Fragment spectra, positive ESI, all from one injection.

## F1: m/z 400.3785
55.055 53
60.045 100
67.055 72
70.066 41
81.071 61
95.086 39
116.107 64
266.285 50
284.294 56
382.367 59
Probably Cer 24:0;O2, C24H49NO3, as [M+H]+. (p = 0.75). It comes off at 11.6 min. Energy setting: 60.
Annotated peaks: 55.055 = C4H7+ | 60.045 = C2H6NO+ | 67.055 = C5H7+ | 70.066 = C4H8N+ | 81.071 = C6H9+ | 95.086 = C7H11+ | 116.107 = C6H14NO+ | 266.285 = C18H36N+ loss of C6H14O3

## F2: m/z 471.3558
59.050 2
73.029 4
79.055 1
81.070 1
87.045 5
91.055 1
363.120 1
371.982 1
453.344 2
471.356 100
Small ions: 91.055 C7H7+, 87.045 C4H7O2+, 81.070 C6H9+, 79.055 C6H7+, 73.029 C3H5O2+. It comes off at 11.7 min. Energy setting: 60.

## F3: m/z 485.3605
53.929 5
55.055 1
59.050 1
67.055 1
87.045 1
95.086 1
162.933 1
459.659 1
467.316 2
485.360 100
Small ions: 95.086 C7H11+, 87.045 C4H7O2+. It comes off at 11.6 min. Energy setting: 60.

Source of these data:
Species: Rattus norvegicus
MS platform: Thermo Q Exactive Orbitrap
Material: feces
Dose: 0.07875 g/kg body weight
Health: CCl4-induced liver fibrosis
Time: 2 weeks
Treatment: Rhododendron molle extract
Sample metadata: chromatography: Reversed phase; ACQUITY UPLC HSS T3 (100 x 2.1mm, 1.8um)
Study: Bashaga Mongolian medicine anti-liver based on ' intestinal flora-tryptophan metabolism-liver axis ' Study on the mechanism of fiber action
